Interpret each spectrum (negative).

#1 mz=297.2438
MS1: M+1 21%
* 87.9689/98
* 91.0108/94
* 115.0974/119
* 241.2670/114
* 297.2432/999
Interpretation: Ion formula probably C18H33O3-. It comes off at 214 s. Energy setting: 25.

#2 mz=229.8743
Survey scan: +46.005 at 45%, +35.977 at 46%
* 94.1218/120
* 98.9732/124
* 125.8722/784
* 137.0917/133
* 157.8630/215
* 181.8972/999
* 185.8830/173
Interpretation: Likely inorganic or metal-containing ion. It comes off at 214 s. Energy setting: 25.

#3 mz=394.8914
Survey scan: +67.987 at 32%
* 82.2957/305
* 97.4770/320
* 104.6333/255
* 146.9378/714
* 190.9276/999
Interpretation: Likely inorganic or metal-containing ion. This scan alone may not settle the call. It comes off at 216 s. Energy setting: 25.

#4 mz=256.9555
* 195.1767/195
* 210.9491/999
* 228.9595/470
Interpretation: Likely inorganic or metal-containing ion. This scan alone may not settle the call. The spectrum may be mixed. It comes off at 218 s. Energy setting: 25.

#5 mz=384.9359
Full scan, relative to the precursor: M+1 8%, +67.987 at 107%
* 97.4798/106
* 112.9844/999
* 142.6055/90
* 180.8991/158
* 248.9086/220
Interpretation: Probably not a sample metabolite as such: salt cluster ion, C6O6F9Na2-. It comes off at 218 s. Energy setting: 25.

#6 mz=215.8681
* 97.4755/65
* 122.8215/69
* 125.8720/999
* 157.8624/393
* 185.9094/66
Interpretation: Likely inorganic or metal-containing ion. This scan alone may not settle the call. It comes off at 221 s. Energy setting: 25.

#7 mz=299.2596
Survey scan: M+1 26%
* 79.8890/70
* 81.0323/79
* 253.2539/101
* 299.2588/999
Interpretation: The ion is C18H35O3-. It comes off at 222 s. Energy setting: 25.

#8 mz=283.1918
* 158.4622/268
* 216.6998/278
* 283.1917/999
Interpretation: Ion formula probably C16H27O4-. This scan alone may not settle the call. The spectrum may be mixed. It comes off at 222 s. Energy setting: 25.

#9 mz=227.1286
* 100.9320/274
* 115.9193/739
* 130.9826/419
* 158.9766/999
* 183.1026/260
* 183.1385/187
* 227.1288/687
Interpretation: Likely inorganic or metal-containing ion. The spectrum may be mixed. It comes off at 223 s. Energy setting: 25.

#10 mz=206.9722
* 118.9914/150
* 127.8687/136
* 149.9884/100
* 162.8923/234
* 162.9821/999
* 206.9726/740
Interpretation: Likely inorganic or metal-containing ion. This scan alone may not settle the call. It comes off at 224 s. Energy setting: 25.

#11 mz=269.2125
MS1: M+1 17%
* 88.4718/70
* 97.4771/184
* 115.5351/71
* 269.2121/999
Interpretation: Ion formula probably C16H29O3-. This scan alone may not settle the call. It comes off at 225 s. Energy setting: 25.

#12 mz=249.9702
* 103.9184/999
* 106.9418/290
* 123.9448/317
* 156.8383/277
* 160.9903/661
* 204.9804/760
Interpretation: Likely inorganic or metal-containing ion. The spectrum may be mixed. It comes off at 228 s. Energy setting: 25.

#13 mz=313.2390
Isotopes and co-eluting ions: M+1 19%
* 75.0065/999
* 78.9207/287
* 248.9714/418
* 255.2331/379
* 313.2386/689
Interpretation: Ion formula probably C18H33O4-. This scan alone may not settle the call. Some main peaks are unassigned, so the spectrum may be mixed. It comes off at 229 s. Energy setting: 25.

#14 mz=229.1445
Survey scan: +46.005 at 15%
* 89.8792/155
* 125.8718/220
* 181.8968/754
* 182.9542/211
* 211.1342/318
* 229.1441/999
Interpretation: Ion formula probably C12H21O4-. It comes off at 230 s. Energy setting: 25.

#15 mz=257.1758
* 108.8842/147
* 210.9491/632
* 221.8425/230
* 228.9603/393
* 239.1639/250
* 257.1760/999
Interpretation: Ion formula probably C14H25O4-. It comes off at 230 s. Energy setting: 25.

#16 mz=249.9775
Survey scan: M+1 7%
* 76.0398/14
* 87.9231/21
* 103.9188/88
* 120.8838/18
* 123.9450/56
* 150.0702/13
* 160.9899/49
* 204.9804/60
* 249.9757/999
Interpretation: Likely inorganic or metal-containing ion. It comes off at 230 s. Energy setting: 25.

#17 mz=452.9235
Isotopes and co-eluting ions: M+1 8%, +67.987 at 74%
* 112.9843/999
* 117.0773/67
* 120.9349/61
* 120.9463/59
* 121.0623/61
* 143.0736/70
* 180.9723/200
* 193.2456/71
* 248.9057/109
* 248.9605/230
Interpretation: Likely inorganic or metal-containing ion. It comes off at 231 s. Energy setting: 25.

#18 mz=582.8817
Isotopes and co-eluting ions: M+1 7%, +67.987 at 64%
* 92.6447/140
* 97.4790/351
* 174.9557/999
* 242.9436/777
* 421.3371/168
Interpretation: Likely inorganic or metal-containing ion. This scan alone may not settle the call. It comes off at 231 s. Energy setting: 25.

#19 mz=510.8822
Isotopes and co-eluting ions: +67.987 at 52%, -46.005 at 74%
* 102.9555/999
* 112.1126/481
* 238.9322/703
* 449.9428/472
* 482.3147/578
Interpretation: Likely inorganic or metal-containing ion. It comes off at 231 s. Energy setting: 25.

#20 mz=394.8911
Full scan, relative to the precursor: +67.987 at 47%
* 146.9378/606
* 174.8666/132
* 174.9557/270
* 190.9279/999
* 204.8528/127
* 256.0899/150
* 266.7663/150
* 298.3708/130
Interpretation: Probably not a sample metabolite as such: copper adduct ion, CuC6H3N3O12Na-. It comes off at 231 s. Energy setting: 25.

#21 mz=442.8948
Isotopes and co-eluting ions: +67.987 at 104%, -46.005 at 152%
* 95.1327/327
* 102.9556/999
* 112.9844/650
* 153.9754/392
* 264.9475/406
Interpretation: Likely inorganic or metal-containing ion. It comes off at 231 s. Energy setting: 25.

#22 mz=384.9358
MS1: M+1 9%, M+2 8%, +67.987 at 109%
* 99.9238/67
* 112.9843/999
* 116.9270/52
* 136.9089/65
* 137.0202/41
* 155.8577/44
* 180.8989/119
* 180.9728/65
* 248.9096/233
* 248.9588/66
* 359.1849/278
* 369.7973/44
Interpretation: Probably not a sample metabolite as such: salt cluster ion, C6O6F9Na2-. It comes off at 232 s. Energy setting: 25.

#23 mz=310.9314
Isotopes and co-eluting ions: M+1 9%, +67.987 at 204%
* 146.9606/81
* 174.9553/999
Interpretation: Likely inorganic or metal-containing ion. It comes off at 232 s. Energy setting: 25.

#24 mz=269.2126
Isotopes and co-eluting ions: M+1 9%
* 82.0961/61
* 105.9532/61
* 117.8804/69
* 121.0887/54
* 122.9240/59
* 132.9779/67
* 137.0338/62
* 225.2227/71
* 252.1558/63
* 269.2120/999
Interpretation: Ion formula probably C16H29O3-. This scan alone may not settle the call. It comes off at 233 s. Energy setting: 25.

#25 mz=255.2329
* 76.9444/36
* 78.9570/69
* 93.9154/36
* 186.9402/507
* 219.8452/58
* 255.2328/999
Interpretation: Ion formula probably C16H31O2-. The spectrum may be mixed. It comes off at 233 s. Energy setting: 25.

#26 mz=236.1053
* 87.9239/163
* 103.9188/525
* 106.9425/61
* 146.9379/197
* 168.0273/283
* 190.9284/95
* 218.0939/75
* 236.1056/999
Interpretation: Likely inorganic or metal-containing ion. The spectrum may be mixed. It comes off at 233 s. Energy setting: 25.

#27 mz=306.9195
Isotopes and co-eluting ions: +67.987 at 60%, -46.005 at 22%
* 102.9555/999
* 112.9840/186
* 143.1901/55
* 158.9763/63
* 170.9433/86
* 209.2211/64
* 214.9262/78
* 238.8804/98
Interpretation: Likely inorganic or metal-containing ion. It comes off at 233 s. Energy setting: 25.

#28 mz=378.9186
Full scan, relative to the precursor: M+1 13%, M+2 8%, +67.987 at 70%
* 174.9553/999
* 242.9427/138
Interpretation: Likely inorganic or metal-containing ion. It comes off at 234 s. Energy setting: 25.

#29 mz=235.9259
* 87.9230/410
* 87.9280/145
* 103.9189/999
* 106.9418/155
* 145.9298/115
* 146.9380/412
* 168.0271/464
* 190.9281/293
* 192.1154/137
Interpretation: Likely inorganic or metal-containing ion. It comes off at 234 s. Energy setting: 25.

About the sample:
Sample origin: Homo sapiens
Instrument: Thermo Q Exactive Orbitrap
Sample metadata: blank injection
Study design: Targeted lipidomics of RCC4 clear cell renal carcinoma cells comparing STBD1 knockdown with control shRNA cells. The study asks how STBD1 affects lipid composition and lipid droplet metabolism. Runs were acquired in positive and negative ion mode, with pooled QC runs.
Strain: RCC4
Extract: methanol-chloroform lipid extraction
Method: negative ion mode
Medium: DMEM with 10% fetal bovine serum
Material: renal cancer cells
Genotype: control shRNA (shNC)
Title: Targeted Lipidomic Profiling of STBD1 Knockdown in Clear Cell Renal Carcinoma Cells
